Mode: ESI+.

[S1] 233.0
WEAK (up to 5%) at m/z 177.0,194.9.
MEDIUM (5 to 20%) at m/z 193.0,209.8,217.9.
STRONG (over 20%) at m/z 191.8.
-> Reads as inorganic or metal-containing ion. This scan alone may not settle the call. It comes off at 773 s. Collision energy 35.

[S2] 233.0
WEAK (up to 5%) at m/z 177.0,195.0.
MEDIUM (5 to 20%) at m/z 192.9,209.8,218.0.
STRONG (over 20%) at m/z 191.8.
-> Reads as inorganic or metal-containing ion. This scan alone may not settle the call. It comes off at 775 s. Collision energy 35.

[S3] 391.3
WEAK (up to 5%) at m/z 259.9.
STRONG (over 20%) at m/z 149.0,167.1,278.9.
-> Tentative composition C24H39O4+. It comes off at 776 s. Collision energy 35.

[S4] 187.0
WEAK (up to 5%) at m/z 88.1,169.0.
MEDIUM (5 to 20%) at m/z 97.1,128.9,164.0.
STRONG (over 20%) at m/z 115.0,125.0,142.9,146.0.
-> Reads as inorganic or metal-containing ion. This scan alone may not settle the call. It comes off at 777 s. Collision energy 35.

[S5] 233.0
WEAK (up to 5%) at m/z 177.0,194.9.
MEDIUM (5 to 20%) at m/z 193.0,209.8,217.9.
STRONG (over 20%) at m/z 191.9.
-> Reads as inorganic or metal-containing ion. It comes off at 778 s. Collision energy 35.

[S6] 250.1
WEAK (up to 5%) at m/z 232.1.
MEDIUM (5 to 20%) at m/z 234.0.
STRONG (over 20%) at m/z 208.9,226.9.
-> Reads as inorganic or metal-containing ion. It comes off at 779 s. Collision energy 35.

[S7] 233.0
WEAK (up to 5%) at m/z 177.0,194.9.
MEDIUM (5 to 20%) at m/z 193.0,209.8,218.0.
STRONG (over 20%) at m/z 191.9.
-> Reads as inorganic or metal-containing ion. It comes off at 780 s. Collision energy 35.

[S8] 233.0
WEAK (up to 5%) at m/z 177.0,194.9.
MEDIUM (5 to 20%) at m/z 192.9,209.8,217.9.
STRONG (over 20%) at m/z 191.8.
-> Reads as inorganic or metal-containing ion. This scan alone may not settle the call. It comes off at 783 s. Collision energy 35.

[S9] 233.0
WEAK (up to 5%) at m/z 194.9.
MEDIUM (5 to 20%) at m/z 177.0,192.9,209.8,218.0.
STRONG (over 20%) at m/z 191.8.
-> Reads as inorganic or metal-containing ion. This scan alone may not settle the call. It comes off at 785 s. Collision energy 35.

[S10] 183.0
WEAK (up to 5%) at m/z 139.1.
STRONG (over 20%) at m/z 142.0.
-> Reads as inorganic or metal-containing ion. It comes off at 786 s. Collision energy 35.

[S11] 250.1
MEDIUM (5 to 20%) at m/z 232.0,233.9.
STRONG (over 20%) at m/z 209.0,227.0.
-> Reads as inorganic or metal-containing ion. This scan alone may not settle the call. It comes off at 786 s. Collision energy 35.

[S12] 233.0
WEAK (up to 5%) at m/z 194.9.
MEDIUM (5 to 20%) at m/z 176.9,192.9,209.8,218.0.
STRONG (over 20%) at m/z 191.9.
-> Reads as inorganic or metal-containing ion. This scan alone may not settle the call. It comes off at 788 s. Collision energy 35.

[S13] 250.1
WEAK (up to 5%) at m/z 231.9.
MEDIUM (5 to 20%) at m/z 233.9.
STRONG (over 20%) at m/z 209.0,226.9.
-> Reads as inorganic or metal-containing ion. This scan alone may not settle the call. It comes off at 789 s. Collision energy 35.

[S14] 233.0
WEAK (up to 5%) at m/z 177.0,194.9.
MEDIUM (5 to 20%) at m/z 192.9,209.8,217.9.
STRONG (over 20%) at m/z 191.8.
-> Reads as inorganic or metal-containing ion. This scan alone may not settle the call. It comes off at 790 s. Collision energy 35.

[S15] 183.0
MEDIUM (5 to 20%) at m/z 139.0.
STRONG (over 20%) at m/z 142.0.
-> Reads as inorganic or metal-containing ion. This scan alone may not settle the call. It comes off at 791 s. Collision energy 35.

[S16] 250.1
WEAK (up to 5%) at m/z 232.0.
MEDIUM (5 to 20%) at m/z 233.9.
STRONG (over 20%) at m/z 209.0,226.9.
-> Reads as inorganic or metal-containing ion. This scan alone may not settle the call. It comes off at 791 s. Collision energy 35.

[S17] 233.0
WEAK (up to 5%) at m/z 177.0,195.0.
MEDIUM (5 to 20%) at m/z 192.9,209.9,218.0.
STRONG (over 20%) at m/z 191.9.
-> Reads as inorganic or metal-containing ion. It comes off at 793 s. Collision energy 35.

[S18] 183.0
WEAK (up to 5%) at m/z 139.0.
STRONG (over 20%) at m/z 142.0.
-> Reads as inorganic or metal-containing ion. It comes off at 793 s. Collision energy 35.

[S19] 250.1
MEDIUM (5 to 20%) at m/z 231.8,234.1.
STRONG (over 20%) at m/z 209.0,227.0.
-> Reads as inorganic or metal-containing ion. It comes off at 794 s. Collision energy 35.

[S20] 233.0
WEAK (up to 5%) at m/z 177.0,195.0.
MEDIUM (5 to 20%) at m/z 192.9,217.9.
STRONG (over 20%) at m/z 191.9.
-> Reads as inorganic or metal-containing ion. It comes off at 795 s. Collision energy 35.

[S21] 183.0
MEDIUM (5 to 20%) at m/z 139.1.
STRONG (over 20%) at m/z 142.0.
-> Reads as inorganic or metal-containing ion. This scan alone may not settle the call. It comes off at 796 s. Collision energy 35.

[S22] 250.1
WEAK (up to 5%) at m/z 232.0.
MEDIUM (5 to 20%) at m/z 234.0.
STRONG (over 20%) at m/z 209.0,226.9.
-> Reads as inorganic or metal-containing ion. This scan alone may not settle the call. It comes off at 796 s. Collision energy 35.

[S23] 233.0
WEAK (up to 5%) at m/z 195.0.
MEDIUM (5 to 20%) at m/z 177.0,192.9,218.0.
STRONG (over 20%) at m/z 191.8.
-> Reads as inorganic or metal-containing ion. This scan alone may not settle the call. It comes off at 798 s. Collision energy 35.

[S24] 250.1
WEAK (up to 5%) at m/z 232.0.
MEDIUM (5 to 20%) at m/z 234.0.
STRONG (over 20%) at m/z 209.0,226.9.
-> Reads as inorganic or metal-containing ion. It comes off at 799 s. Collision energy 35.

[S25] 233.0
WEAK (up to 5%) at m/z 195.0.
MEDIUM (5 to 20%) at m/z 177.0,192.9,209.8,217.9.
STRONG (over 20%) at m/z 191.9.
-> Reads as inorganic or metal-containing ion. It comes off at 800 s. Collision energy 35.

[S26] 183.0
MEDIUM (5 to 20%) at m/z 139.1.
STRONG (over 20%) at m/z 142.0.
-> Reads as inorganic or metal-containing ion. This scan alone may not settle the call. It comes off at 801 s. Collision energy 35.

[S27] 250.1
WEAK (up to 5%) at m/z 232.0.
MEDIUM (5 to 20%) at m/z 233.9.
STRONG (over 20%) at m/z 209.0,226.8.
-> Reads as inorganic or metal-containing ion. It comes off at 801 s. Collision energy 35.

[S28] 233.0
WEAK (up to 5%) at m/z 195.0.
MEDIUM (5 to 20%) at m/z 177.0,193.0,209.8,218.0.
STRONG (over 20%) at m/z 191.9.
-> Reads as inorganic or metal-containing ion. This scan alone may not settle the call. It comes off at 803 s. Collision energy 35.

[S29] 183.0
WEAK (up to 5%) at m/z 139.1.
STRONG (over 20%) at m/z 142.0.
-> Reads as inorganic or metal-containing ion. It comes off at 803 s. Collision energy 35.

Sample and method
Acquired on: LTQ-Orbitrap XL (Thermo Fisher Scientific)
Sample metadata: a blank or control run
Study: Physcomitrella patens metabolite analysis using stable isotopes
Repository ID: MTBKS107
